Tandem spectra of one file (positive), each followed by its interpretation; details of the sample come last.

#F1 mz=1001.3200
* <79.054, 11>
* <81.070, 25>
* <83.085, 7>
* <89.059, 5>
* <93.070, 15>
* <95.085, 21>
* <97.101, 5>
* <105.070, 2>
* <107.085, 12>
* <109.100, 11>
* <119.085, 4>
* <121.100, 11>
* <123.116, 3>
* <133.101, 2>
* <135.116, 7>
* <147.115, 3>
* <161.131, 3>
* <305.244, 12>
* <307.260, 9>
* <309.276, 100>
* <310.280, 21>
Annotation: Small ions: 135.116 C10H15+, 121.100 C9H13+, 109.100 C8H13+, 107.085 C8H11+, 95.085 C7H11+, 93.070 C7H9+, 89.059 C4H9O2+, 83.085 C6H11+, 81.070 C6H9+, 79.054 C6H7+. No formula scored well. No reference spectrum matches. Elutes at 1063 s.

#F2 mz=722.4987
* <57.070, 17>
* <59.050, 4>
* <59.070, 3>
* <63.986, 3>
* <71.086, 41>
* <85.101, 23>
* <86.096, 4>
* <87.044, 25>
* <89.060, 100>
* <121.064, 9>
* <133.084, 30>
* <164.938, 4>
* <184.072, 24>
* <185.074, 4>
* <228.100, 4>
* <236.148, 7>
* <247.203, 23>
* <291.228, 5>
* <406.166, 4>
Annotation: Tentatively CCCCCCCCCc1ccc(OCCOCCOCCOCCOCCOCCOCCOCCOCCOCCOCCO)cc1 or a related isomer (C37H68O12, [M+NH4]+). Class: Phenol ethers. Elutes at 1070 s.
Peak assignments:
  57.070 C4H9+
  71.086 C5H11+
  85.101 C6H13+
  87.044 C4H7O2+
  89.060 C4H9O2+
  121.064 C8H9O+
  133.084 C6H13O3+
  184.072 C9H12O4+•
  236.148 C10H22NO5+
Structure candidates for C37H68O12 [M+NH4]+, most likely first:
  CCCCCCCCCc1ccc(OCCOCCOCCOCCOCCOCCOCCOCCOCCOCCOCCO)cc1 (37%)
  CCCCCCC(C)(C)c1ccc(OCCOCCOCCOCCOCCOCCOCCOCCOCCOCCOCCO)cc1 (11%)
  CCC(C)CCC(CC)c1ccc(OCCOCCOCCOCCOCCOCCOCCOCCOCCOCCOCCO)cc1 (6%)
  other (46%)

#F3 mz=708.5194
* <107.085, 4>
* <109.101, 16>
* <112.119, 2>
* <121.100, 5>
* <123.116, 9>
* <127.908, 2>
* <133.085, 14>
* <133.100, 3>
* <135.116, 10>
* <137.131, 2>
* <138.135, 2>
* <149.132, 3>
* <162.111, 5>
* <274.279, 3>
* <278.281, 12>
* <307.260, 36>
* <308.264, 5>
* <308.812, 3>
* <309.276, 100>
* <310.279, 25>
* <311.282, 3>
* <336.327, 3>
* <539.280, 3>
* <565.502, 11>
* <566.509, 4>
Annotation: Best ion formula, uncertain: C37H74NO11+. Elutes at 1082 s.
Peak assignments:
  107.085 C8H11+
  109.101 C8H13+
  121.100 C9H13+
  123.116 C9H15+
  135.116 C10H15+
  162.111 C7H16NO3+
  309.276 C20H37O2+
  566.509 C35H68NO4+
Structure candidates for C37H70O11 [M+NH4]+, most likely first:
  CCCCCCCCC=CCCCCCCCC(=O)OCCOCCOCCOCCOCCOCCOCCOCCC(=O)OCC (in silico) (14%)
  other (86%)

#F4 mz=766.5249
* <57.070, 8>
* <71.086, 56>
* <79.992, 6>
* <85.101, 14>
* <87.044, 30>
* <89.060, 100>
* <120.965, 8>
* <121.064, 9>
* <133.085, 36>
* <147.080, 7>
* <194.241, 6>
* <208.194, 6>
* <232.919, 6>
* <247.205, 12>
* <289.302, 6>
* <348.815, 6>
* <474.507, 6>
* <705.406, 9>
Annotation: Tentatively CCCCCCCCCc1ccc(OCCOCCOCCOCCOCCOCCOCCOCCOCCOCCOCCOCCO)cc1 or a related isomer (C39H72O13, [M+NH4]+). Class: Phenol ethers. Elutes at 1068 s.
Peak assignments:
  57.070 C4H9+
  71.086 C5H11+
  85.101 C6H13+
  87.044 C4H7O2+
  89.060 C4H9O2+
  121.064 C8H9O+
  133.085 C6H13O3+
  147.080 C10H11O+
  247.205 C17H27O+
Structure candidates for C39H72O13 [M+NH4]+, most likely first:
  CCCCCCCCCc1ccc(OCCOCCOCCOCCOCCOCCOCCOCCOCCOCCOCCOCCO)cc1 (34%)
  CCCCCCC(C)(C)c1ccc(OCCOCCOCCOCCOCCOCCOCCOCCOCCOCCOCCOCCO)cc1 (10%)
  CCC(C)CCC(CC)c1ccc(OCCOCCOCCOCCOCCOCCOCCOCCOCCOCCOCCOCCO)cc1 (6%)
  CCCCC(CCCC)c1ccc(OCCOCCOCCOCCOCCOCCOCCOCCOCCOCCOCCOCCO)cc1 (3%)
  other (47%)

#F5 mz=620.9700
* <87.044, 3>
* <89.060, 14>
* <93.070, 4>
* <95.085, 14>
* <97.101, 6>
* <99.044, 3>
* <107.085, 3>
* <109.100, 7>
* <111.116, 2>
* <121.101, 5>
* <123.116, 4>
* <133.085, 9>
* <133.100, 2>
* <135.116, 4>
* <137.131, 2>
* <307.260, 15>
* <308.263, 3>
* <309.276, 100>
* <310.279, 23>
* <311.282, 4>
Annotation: Small ions: 121.101 C9H13+, 109.100 C8H13+, 97.101 C7H13+, 95.085 C7H11+, 89.060 C4H9O2+. No formula scored well. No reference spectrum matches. Elutes at 1062 s.

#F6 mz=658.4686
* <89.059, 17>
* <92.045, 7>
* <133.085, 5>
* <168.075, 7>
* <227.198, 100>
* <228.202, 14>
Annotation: Tentatively CCCCCCCCCCCC(=O)OCCOCCOCCOCCOCCOCCOCCOCCOCCOCCO or a related isomer (C32H64O12, [M+NH4]+). Class: Fatty Acyls. Elutes at 1062 s.
Peak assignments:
  89.059 C4H9O2+
  133.085 C6H13O3+
  227.198 C14H27O2+
Structure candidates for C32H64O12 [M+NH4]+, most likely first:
  CCCCCCCCCCCC(=O)OCCOCCOCCOCCOCCOCCOCCOCCOCCOCCO (40%)
  other (60%)

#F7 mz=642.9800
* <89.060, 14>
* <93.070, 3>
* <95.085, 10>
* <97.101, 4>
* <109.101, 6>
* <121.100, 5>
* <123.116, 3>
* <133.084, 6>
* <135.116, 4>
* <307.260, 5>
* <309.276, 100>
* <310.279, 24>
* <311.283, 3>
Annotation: Small ions: 121.100 C9H13+, 109.101 C8H13+, 95.085 C7H11+, 89.060 C4H9O2+. No formula scored well. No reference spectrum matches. Elutes at 1081 s.

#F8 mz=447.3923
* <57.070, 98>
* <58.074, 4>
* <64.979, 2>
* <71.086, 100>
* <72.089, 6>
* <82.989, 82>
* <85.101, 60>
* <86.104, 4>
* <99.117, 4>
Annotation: Likely formula C26H55O3P ([M+H]+, ion C26H56O3P+). Elutes at 1071 s.
Peak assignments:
  57.070 C4H9+
  71.086 C5H11+
  82.989 H4O3P+
  85.101 C6H13+
  99.117 C7H15+
Structure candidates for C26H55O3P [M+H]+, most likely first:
  ditridecyl hydrogen phosphite, CCCCCCCCCCCCCOP(O)OCCCCCCCCCCCCC (30%)
  bis(11-methyldodecyl) hydrogen phosphite, CC(C)CCCCCCCCCCOP(O)OCCCCCCCCCCC(C)C (7%)
  octyl bis(3,5,5-trimethylhexyl) phosphite, CCCCCCCCOP(OCCC(C)CC(C)(C)C)OCCC(C)CC(C)(C)C (4%)
  decyl dioctyl phosphite, CCCCCCCCCCOP(OCCCCCCCC)OCCCCCCCC (4%)
  CC(C)CCCCCCCOP(OCCCCCC(C)C)OCCCCCC(C)C (in silico) (3%)
  other (52%)

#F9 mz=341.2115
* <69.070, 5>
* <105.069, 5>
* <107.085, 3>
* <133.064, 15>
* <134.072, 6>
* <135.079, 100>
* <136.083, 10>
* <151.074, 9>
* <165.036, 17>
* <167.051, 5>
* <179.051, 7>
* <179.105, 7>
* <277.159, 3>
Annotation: Best ion formula, uncertain: C19H33O3S+. Elutes at 1064 s.
Peak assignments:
  69.070 C5H9+
  105.069 C8H9+
  133.064 C9H9O+
  135.079 C9H11O+
  151.074 C9H11O2+
  165.036 C9H9OS+
  167.051 C9H11OS+
  179.051 C10H11OS+
  179.105 C11H15O2+

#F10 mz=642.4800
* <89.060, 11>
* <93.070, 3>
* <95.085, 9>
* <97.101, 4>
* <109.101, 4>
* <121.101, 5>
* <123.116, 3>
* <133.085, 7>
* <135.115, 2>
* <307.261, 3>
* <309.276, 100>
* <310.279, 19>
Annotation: Small ions: 133.085 C6H13O3+, 121.101 C9H13+, 95.085 C7H11+, 89.060 C4H9O2+. Candidate ion formulas, none certain: C36H69NO6P+ 0.41. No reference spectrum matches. Elutes at 1063 s.

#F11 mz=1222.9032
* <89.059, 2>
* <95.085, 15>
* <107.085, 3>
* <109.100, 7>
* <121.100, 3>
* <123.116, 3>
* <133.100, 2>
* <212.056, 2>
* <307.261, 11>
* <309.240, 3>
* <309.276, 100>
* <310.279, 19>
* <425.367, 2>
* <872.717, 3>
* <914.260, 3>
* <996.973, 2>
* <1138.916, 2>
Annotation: Likely formula C33H62O9 ([2M+NH4]+, ion C66H128NO18+). This ion alone may not settle the call. Elutes at 1065 s.
Peak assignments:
  95.085 C7H11+
  109.100 C8H13+
  307.261 C20H35O2+
  309.276 C20H37O2+

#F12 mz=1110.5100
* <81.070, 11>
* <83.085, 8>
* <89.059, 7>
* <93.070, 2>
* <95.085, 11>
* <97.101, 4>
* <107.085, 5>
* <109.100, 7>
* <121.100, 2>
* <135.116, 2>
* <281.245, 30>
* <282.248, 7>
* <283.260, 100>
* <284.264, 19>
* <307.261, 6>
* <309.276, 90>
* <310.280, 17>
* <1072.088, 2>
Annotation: Small ions: 109.100 C8H13+, 95.085 C7H11+, 89.059 C4H9O2+, 83.085 C6H11+, 81.070 C6H9+. No formula scored well. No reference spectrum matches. Elutes at 1074 s.

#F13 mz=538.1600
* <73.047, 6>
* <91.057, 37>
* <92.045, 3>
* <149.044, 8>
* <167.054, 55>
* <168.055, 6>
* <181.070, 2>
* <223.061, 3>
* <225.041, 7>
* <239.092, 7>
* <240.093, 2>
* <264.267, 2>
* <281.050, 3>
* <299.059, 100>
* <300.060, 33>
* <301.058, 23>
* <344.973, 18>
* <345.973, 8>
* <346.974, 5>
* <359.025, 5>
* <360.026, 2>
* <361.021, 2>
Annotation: Reads as siloxane background ion. Elutes at 1080 s.

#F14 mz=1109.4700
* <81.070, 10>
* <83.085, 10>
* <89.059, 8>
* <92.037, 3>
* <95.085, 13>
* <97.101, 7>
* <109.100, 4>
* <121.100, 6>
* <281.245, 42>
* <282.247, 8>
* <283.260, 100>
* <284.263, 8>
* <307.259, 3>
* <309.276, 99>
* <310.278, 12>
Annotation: Small ions: 121.100 C9H13+, 97.101 C7H13+, 95.085 C7H11+, 89.059 C4H9O2+, 83.085 C6H11+, 81.070 C6H9+. No formula scored well. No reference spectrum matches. Elutes at 1071 s.

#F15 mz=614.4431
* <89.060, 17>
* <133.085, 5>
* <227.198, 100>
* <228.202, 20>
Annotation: Tentatively CCCCCCCCCCCC(=O)OCCOCCOCCOCCOCCOCCOCCOCCOCCO or a related isomer (C30H60O11, [M+NH4]+). Class: Fatty Acyls. Elutes at 1068 s.
Peak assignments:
  89.060 C4H9O2+
  133.085 C6H13O3+
  227.198 C14H27O2+
Structure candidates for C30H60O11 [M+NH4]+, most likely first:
  CCCCCCCCCCCC(=O)OCCOCCOCCOCCOCCOCCOCCOCCOCCO (37%)
  other (63%)

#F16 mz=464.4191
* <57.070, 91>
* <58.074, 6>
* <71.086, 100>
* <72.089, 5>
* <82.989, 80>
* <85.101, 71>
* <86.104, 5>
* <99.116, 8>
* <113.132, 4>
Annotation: Best ion formula, uncertain: C26H59NO3P+. This ion alone may not settle the call. Elutes at 1081 s.
Peak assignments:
  57.070 C4H9+
  71.086 C5H11+
  82.989 H4O3P+
  85.101 C6H13+
  99.116 C7H15+

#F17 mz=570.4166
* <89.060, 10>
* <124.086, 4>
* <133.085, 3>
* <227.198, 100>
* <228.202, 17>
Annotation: Tentatively CCCCCCCCCCCC(=O)OCCOCCOCCOCCOCCOCCOCCOCCO or a related isomer (C28H56O10, [M+NH4]+). Class: Fatty Acyls. Elutes at 1071 s.
Peak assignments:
  89.060 C4H9O2+
  227.198 C14H27O2+
Structure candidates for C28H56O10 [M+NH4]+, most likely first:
  CCCCCCCCCCCC(=O)OCCOCCOCCOCCOCCOCCOCCOCCO (45%)
  other (55%)

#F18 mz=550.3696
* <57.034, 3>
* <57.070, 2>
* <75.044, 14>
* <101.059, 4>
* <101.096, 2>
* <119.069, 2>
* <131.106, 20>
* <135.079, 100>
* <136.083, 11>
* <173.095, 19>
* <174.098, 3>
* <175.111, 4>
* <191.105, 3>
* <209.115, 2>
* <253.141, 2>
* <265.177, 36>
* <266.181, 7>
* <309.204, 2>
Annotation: Tentatively CCCCOCCOCC(O)COc1ccc(C(C)(C)c2ccc(OCC(O)COCCCC)cc2)cc1 (C31H48O7, [M+NH4]+). Class: Benzene and substituted derivatives. Elutes at 1076 s.
Peak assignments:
  75.044 C3H7O2+
  131.106 C7H15O2+
  135.079 C9H11O+
  173.095 C12H13O+
  265.177 C16H25O3+
Structure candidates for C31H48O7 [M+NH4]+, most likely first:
  CCCCOCCOCC(O)COc1ccc(C(C)(C)c2ccc(OCC(O)COCCCC)cc2)cc1 (67%)
  other (33%)

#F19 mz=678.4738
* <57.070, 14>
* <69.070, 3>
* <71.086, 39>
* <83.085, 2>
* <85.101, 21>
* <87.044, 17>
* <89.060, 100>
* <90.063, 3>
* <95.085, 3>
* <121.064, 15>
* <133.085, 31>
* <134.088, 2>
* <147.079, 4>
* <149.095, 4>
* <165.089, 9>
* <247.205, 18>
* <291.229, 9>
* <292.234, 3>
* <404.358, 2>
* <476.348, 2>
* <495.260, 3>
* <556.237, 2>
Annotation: Tentatively CC(C)CCCCCCc1ccc(OCCOCCOCCOCCOCCOCCOCCOCCOCCOCCO)cc1 or a related isomer (C35H64O11, [M+NH4]+). Class: Phenol ethers. Elutes at 1075 s.
Peak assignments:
  57.070 C4H9+
  71.086 C5H11+
  85.101 C6H13+
  87.044 C4H7O2+
  89.060 C4H9O2+
  121.064 C8H9O+
  133.085 C6H13O3+
  147.079 C10H11O+
  149.095 C10H13O+
  165.089 C10H13O2+
  247.205 C17H27O+
  291.229 C19H31O2+
Structure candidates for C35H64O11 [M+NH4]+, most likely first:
  CCCCCCCCCc1ccc(OCCOCCOCCOCCOCCOCCOCCOCCOCCOCCO)cc1 (29%)
  CCCCCCC(C)(C)c1ccc(OCCOCCOCCOCCOCCOCCOCCOCCOCCOCCO)cc1 (14%)
  CC(C)C(C)CC(C)(C)c1ccc(OCCOCCOCCOCCOCCOCCOCCOCCOCCOCCO)cc1 (6%)
  CC(C)CCCCCCc1ccc(OCCOCCOCCOCCOCCOCCOCCOCCOCCOCCO)cc1 (3%)
  other (48%)

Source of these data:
Sample origin: Theonella swinhoei
Mass spectrometer: Q Exactive
Study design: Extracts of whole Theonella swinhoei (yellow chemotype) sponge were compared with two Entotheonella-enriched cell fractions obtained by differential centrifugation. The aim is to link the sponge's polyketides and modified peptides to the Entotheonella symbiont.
Strain: yellow chemotype
Data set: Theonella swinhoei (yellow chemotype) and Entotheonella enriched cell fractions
